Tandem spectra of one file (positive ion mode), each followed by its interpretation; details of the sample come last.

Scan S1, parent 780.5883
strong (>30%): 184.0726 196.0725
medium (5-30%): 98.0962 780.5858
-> Tentative composition C45H83NO7P+. Retention 1427 s.
Annotated peaks: 780.5858 precursor; 196.0725 C6H15NO4P+; 98.0962 C6H12N+

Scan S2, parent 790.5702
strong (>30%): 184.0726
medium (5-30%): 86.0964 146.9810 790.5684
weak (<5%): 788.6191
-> Tentative composition C44H82NNaO7P+. Class: Glycerophospholipids. This ion alone may not settle the call. (p = 0.88). Retention 1413 s.
Annotated peaks: 790.5684 precursor; 146.9810 C2H5NaO4P+; 86.0964 C5H12N+

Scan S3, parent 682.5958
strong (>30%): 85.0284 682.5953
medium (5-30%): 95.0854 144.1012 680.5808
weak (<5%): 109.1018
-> Formula candidates: C41H80NO6+ (score 0.78, explains 100%). Under C41H80NO6+: fragments: 109.1018 C8H13+, 95.0854 C7H11+, 85.0284 C4H5O2+. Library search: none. Retention 1376 s.

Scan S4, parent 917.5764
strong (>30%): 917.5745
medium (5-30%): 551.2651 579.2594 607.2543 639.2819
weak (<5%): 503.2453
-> Tentative composition C56H77N4O7+. (p = 0.63). Retention 1378 s.
Annotated peaks: 917.5745 precursor; 639.2819 C36H39N4O7+; 607.2543 C35H35N4O6+; 579.2594 C34H35N4O5+; 551.2651 C33H35N4O4+
Chance of each structure for C56H76N4O7 [M+H]+: 38% C=Cc1c(C)c2cc3nc(c4c5nc(cc6[nH]c(cc1[nH]2)c(C)c6CC)C(C)=C5C(=O)OC4(OC)C(=O)OC)C(CCC(=O)OCC=C(C)CCCC(C)CCCC(C)CCCC(C)C)C3C; 3% C=Cc1c2[nH]c(c1C)C=C1N=C(C(=C(O)C(=O)OC)C3=NC(=CC4=NC(=C2)C(C)=C4CC)C(C)=C3C(=O)OC)C(CCC(=O)OCC=C(C)CCCC(C)CCCC(C)CCCC(C)C)C1C; 59% none of these

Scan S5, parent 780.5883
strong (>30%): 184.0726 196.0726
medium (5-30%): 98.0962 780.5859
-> Tentative composition C45H83NO7P+. Retention 1420 s.
Annotated peaks: 780.5859 precursor; 196.0726 C6H15NO4P+; 98.0962 C6H12N+

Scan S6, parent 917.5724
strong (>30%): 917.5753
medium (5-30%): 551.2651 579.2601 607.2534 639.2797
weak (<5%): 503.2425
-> Tentative composition C56H77N4O7+. (p = 0.63). Retention 1384 s.
Annotated peaks: 917.5753 precursor; 639.2797 C36H39N4O7+; 607.2534 C35H35N4O6+; 579.2601 C34H35N4O5+; 551.2651 C33H35N4O4+
Chance of each structure for C56H76N4O7 [M+H]+: 38% C=Cc1c(C)c2cc3nc(c4c5nc(cc6[nH]c(cc1[nH]2)c(C)c6CC)C(C)=C5C(=O)OC4(OC)C(=O)OC)C(CCC(=O)OCC=C(C)CCCC(C)CCCC(C)CCCC(C)C)C3C; 3% C=Cc1c2[nH]c(c1C)C=C1N=C(C(=C(O)C(=O)OC)C3=NC(=CC4=NC(=C2)C(C)=C4CC)C(C)=C3C(=O)OC)C(CCC(=O)OCC=C(C)CCCC(C)CCCC(C)CCCC(C)C)C1C; 59% none of these

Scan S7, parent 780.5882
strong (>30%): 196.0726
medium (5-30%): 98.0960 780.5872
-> Tentative composition C45H83NO7P+. (p = 0.68). Retention 1413 s.
Annotated peaks: 780.5872 precursor; 196.0726 C6H15NO4P+; 98.0960 C6H12N+

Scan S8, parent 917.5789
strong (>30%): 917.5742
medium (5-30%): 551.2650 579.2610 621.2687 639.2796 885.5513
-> Tentatively C=Cc1c2[nH]c(c1C)C=C1N=C(C(=C(O)C(=O)OC)C3=NC(=CC4=NC(=C2)C(C)=C4CC)C(C)=C3C(=O)OC)C(CCC(=O)OCC=C(C)CCCC(C)CCCC(C)CCCC(C)C)C1C or a related isomer (C56H76N4O7, [M+H]+). Class: Tetrapyrroles and derivatives. (p = 0.52). Retention 1405 s.
Annotated peaks: 917.5742 precursor; 885.5513 C55H73N4O6+ (loss of CH4O); 639.2796 C36H39N4O7+; 621.2687 C36H37N4O6+; 579.2610 C34H35N4O5+; 551.2650 C33H35N4O4+
Chance of each structure for C56H76N4O7 [M+H]+: 52% C=Cc1c2[nH]c(c1C)C=C1N=C(C(=C(O)C(=O)OC)C3=NC(=CC4=NC(=C2)C(C)=C4CC)C(C)=C3C(=O)OC)C(CCC(=O)OCC=C(C)CCCC(C)CCCC(C)CCCC(C)C)C1C; 8% C=Cc1c(C)c2cc3nc(c4c5nc(cc6[nH]c(cc1[nH]2)c(C)c6CC)C(C)=C5C(=O)OC4(OC)C(=O)OC)C(CCC(=O)OCC=C(C)CCCC(C)CCCC(C)CCCC(C)C)C3C; 40% none of these

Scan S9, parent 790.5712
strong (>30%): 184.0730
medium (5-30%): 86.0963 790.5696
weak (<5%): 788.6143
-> Tentative composition C46H81NO7P+. (p = 0.78). Retention 1377 s.
Annotated peaks: 790.5696 precursor; 86.0963 C5H12N+

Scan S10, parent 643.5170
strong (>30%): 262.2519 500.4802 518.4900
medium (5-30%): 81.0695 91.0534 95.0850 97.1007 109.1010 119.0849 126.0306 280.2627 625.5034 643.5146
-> C36H72N2O5P+; most likely C36H71N2O5P as [M+H]+. No structure assigned. (p = 0.73). Retention 1421 s.
Annotated peaks: 643.5146 precursor; 625.5034 C36H70N2O4P+ (loss of H2O); 518.4900 C34H64NO2+ (loss of C2H8NO3P); 500.4802 C34H62NO+ (loss of C2H10NO4P); 280.2627 C18H34NO+; 262.2519 C18H32N+; 126.0306 C2H9NO3P+; 119.0849 C9H11+; 109.1010 C8H13+; 97.1007 C7H13+; 95.0850 C7H11+; 91.0534 C7H7+; 81.0695 C6H9+
Chance of each structure for C36H71N2O5P [M+H]+: 35% CCCCCCCCCC=CCCC=CC(O)C(COP(=O)(O)CCN)NC(=O)CCCCCCCCCCCCCCC; 65% none of these

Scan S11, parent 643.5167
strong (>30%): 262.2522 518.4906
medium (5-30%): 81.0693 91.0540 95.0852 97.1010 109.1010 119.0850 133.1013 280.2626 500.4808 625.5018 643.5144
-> C36H72N2O5P+; most likely C36H71N2O5P as [M+H]+. No structure assigned. (p = 0.73). Retention 1419 s.
Annotated peaks: 643.5144 precursor; 625.5018 C36H70N2O4P+ (loss of H2O); 518.4906 C34H64NO2+ (loss of C2H8NO3P); 500.4808 C34H62NO+ (loss of C2H10NO4P); 280.2626 C18H34NO+; 262.2522 C18H32N+; 133.1013 C10H13+; 119.0850 C9H11+; 109.1010 C8H13+; 97.1010 C7H13+; 95.0852 C7H11+; 91.0540 C7H7+; 81.0693 C6H9+
Chance of each structure for C36H71N2O5P [M+H]+: 35% CCCCCCCCCC=CCCC=CC(O)C(COP(=O)(O)CCN)NC(=O)CCCCCCCCCCCCCCC; 65% none of these

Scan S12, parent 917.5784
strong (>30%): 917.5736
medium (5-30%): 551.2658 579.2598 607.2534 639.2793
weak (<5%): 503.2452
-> Tentative composition C56H77N4O7+. (p = 0.63). Retention 1396 s.
Annotated peaks: 917.5736 precursor; 639.2793 C36H39N4O7+; 607.2534 C35H35N4O6+; 579.2598 C34H35N4O5+; 551.2658 C33H35N4O4+
Chance of each structure for C56H76N4O7 [M+H]+: 38% C=Cc1c(C)c2cc3nc(c4c5nc(cc6[nH]c(cc1[nH]2)c(C)c6CC)C(C)=C5C(=O)OC4(OC)C(=O)OC)C(CCC(=O)OCC=C(C)CCCC(C)CCCC(C)CCCC(C)C)C3C; 3% C=Cc1c2[nH]c(c1C)C=C1N=C(C(=C(O)C(=O)OC)C3=NC(=CC4=NC(=C2)C(C)=C4CC)C(C)=C3C(=O)OC)C(CCC(=O)OCC=C(C)CCCC(C)CCCC(C)CCCC(C)C)C1C; 59% none of these

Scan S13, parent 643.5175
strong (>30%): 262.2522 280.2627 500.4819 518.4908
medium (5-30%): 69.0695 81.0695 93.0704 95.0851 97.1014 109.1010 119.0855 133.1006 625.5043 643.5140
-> C36H72N2O5P+; most likely C36H71N2O5P as [M+H]+. No structure assigned. (p = 0.73). Retention 1416 s.
Annotated peaks: 643.5140 precursor; 625.5043 C36H70N2O4P+ (loss of H2O); 518.4908 C34H64NO2+ (loss of C2H8NO3P); 500.4819 C34H62NO+ (loss of C2H10NO4P); 280.2627 C18H34NO+; 262.2522 C18H32N+; 133.1006 C10H13+; 119.0855 C9H11+; 109.1010 C8H13+; 97.1014 C7H13+; 95.0851 C7H11+; 93.0704 C7H9+; 81.0695 C6H9+; 69.0695 C5H9+
Chance of each structure for C36H71N2O5P [M+H]+: 35% CCCCCCCCCC=CCCC=CC(O)C(COP(=O)(O)CCN)NC(=O)CCCCCCCCCCCCCCC; 65% none of these

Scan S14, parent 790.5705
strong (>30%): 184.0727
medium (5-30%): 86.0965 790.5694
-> Tentative composition C46H81NO7P+. (p = 0.78). Retention 1379 s.
Annotated peaks: 790.5694 precursor; 86.0965 C5H12N+

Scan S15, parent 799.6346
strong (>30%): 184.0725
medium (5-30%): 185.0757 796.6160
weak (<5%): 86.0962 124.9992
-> Likely the lipid PC O-38:3 (C46H88NO7P, [M+H]+). The selected precursor is its M+1 isotope peak. (p = 0.89). Retention 1423 s.

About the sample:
Species: Orbicella faveolata
MS platform: impact II
Preparation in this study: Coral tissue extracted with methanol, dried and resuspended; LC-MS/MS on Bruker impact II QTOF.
Sample: health: healthy (SCTLD absent); material: coral tissue extract; time: Fall; setting: ECA
Dataset: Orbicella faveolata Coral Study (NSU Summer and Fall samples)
